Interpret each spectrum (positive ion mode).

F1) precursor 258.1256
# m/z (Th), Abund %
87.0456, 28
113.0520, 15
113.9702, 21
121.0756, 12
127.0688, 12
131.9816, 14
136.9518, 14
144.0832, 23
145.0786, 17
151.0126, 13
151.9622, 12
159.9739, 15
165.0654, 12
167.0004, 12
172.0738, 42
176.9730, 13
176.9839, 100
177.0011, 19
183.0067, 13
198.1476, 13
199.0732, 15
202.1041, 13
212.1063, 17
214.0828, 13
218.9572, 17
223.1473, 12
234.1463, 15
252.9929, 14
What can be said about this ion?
By mass alone: 87.0456 C4H7O2+. Elutes at 8.3 min.

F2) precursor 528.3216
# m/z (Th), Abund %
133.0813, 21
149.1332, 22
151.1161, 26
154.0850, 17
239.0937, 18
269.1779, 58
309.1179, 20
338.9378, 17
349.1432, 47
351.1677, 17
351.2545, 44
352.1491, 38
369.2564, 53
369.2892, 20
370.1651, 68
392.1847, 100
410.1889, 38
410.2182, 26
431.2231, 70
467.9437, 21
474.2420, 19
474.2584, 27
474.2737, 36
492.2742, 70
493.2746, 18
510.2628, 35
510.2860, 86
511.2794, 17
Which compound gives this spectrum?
By mass alone: 149.1332 C11H17+. Elutes at 9.4 min.

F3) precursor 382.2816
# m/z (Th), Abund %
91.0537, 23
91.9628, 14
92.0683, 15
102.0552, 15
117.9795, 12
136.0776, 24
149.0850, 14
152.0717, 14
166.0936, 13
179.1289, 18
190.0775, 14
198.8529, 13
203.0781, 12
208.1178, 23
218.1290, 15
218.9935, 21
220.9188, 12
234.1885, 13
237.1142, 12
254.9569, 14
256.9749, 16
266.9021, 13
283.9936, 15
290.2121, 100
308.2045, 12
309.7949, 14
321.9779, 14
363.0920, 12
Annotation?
Ranked ion formulas (unconfirmed): C18H40NO7+, score 0.16; C22H40NO2S+, score 0.14. By mass alone: 102.0552 C4H8NO2+. Elutes at 9.4 min.

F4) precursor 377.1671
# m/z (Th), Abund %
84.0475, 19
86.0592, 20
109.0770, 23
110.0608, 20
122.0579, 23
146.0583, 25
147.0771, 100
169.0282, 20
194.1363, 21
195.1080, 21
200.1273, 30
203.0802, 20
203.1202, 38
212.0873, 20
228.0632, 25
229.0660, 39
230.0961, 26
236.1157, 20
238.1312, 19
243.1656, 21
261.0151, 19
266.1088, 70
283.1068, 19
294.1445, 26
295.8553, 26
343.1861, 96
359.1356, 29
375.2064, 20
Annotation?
By mass alone: 109.0770 C6H9N2+, 86.0592 C4H8NO+. Elutes at 6.3 min.

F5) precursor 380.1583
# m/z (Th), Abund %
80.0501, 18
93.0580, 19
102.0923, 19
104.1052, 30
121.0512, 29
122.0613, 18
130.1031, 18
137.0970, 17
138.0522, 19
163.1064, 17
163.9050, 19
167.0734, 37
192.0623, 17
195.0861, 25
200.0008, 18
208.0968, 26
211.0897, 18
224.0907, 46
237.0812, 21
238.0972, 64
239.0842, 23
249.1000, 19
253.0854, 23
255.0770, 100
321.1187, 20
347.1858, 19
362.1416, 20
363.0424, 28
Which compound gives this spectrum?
By mass alone: 163.1064 C6H15N2O3+, 104.1052 C5H14NO+, 80.0501 C5H6N+. Elutes at 8.2 min.

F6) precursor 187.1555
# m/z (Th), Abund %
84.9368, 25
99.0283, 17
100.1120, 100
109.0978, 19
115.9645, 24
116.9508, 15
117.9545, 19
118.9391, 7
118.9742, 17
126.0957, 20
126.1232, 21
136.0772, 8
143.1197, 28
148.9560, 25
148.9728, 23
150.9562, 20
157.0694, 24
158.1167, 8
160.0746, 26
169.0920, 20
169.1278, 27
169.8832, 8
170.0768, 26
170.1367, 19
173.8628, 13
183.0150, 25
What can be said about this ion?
By mass alone: 143.1197 C7H15N2O+, 100.1120 C6H14N+. Elutes at 8.9 min.

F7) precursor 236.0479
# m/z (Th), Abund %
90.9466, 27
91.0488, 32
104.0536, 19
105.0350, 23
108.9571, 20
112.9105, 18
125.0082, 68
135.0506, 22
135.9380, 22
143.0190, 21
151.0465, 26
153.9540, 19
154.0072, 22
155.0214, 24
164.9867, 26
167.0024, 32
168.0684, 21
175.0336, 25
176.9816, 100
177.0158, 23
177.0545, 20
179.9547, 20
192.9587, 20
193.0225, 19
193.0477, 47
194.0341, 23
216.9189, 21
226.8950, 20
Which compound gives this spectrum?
Losses from the precursor: C2H2O to 194.0341. Elutes at 10.7 min.

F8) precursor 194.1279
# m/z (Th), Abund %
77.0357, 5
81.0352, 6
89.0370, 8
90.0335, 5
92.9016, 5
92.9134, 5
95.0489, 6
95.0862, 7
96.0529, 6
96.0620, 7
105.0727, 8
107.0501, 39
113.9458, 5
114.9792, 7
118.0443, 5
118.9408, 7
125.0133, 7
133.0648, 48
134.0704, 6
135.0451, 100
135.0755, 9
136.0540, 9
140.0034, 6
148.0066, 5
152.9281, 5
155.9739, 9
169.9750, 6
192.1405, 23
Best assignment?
By mass alone: 95.0862 C7H11+. Elutes at 10.2 min.

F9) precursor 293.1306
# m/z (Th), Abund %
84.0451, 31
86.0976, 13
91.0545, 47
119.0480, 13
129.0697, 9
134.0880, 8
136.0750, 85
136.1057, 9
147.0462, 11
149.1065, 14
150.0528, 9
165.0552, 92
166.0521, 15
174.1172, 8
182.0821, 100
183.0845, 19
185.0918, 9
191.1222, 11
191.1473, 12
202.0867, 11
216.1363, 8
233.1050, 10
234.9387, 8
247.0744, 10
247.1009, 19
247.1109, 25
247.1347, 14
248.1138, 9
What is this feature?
By mass alone: 86.0976 C5H12N+, 84.0451 C4H6NO+. Elutes at 6.4 min.

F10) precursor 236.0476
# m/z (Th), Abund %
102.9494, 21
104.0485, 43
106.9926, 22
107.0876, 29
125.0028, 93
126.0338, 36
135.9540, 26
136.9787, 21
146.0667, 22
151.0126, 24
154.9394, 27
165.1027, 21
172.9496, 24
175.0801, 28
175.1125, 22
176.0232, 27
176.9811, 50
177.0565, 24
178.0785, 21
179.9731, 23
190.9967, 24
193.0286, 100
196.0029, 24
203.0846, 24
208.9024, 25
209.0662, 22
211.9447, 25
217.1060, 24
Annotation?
Losses from the precursor: C2H4O2 to 176.0232. Elutes at 8.4 min.

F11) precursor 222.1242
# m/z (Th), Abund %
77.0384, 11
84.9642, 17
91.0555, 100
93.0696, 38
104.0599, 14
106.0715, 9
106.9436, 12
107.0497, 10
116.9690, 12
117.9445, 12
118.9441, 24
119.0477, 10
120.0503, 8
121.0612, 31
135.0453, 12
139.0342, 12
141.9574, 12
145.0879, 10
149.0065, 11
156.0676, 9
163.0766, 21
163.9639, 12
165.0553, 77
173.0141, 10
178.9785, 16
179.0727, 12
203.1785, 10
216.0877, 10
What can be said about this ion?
Ranked ion formulas (unconfirmed): C11H16N3O2+, score 0.09. Elutes at 10.8 min.

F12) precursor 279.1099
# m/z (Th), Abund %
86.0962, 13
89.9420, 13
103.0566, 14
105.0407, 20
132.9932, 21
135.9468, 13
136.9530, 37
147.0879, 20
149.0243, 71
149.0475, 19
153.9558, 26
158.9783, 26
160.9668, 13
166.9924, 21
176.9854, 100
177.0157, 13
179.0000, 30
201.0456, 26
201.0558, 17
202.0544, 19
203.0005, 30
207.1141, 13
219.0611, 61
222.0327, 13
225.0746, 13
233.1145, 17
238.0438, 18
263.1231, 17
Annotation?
Losses from the precursor: 3 H2O to 225.0746. By mass alone: 86.0962 C5H12N+. Elutes at 6.7 min.

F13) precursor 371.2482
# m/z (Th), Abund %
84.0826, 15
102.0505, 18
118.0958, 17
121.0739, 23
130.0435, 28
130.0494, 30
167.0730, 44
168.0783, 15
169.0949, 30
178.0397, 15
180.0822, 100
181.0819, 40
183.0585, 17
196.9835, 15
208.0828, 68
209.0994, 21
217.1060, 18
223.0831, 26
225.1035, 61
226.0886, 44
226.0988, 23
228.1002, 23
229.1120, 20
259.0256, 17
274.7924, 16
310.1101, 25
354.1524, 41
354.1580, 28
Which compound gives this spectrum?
By mass alone: 118.0958 C4H12N3O+, 84.0826 C5H10N+. Elutes at 7.2 min.

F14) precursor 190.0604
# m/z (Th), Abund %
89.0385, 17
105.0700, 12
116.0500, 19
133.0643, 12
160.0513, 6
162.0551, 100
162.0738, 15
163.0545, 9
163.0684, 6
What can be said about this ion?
Ranked ion formulas (unconfirmed): C9H8N3O2+, score 0.14. Elutes at 6.5 min.

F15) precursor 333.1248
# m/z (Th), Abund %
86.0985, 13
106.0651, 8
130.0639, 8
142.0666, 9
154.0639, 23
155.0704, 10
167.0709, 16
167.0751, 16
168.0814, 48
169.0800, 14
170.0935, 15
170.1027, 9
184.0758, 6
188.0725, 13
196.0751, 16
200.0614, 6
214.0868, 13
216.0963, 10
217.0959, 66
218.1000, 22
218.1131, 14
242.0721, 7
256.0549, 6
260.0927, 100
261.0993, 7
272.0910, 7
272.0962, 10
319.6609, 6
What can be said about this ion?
Reads as calcium adduct ion (CaC16H23NO4+). Elutes at 7.6 min.

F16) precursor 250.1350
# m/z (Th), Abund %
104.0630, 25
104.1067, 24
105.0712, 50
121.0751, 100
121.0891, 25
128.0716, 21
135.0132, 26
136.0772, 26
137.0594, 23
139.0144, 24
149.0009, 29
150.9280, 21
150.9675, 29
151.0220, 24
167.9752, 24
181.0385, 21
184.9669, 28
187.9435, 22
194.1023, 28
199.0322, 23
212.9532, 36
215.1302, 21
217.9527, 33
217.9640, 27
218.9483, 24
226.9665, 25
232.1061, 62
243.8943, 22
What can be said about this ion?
Losses from the precursor: C5H7NO3 to 121.0891. Elutes at 10.2 min.

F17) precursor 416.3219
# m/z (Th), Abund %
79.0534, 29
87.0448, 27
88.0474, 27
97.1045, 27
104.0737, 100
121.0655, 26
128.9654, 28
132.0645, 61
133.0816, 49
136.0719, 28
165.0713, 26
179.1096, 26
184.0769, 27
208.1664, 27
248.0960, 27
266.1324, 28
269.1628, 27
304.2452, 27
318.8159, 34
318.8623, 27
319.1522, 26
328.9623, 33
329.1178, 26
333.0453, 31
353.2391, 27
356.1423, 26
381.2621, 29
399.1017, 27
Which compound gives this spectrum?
By mass alone: 132.0645 C5H10NO3+, 87.0448 C4H7O2+. Elutes at 9.8 min.

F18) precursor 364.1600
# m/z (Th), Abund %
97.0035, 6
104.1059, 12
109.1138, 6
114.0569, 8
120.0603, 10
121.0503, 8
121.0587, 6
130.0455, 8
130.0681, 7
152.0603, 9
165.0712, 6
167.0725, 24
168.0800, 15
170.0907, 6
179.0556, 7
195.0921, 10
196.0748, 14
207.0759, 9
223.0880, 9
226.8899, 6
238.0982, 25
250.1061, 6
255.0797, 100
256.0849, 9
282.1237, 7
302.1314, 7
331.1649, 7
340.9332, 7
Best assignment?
By mass alone: 114.0569 C5H8NO2+, 104.1059 C5H14NO+. Elutes at 8.2 min.

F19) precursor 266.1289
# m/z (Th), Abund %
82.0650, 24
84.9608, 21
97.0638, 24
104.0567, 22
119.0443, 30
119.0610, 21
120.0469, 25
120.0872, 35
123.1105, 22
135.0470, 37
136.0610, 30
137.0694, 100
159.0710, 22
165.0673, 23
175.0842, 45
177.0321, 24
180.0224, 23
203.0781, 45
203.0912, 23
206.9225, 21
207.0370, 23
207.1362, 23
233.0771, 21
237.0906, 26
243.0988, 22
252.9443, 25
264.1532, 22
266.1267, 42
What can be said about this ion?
Not annotated. Elutes at 9.1 min.
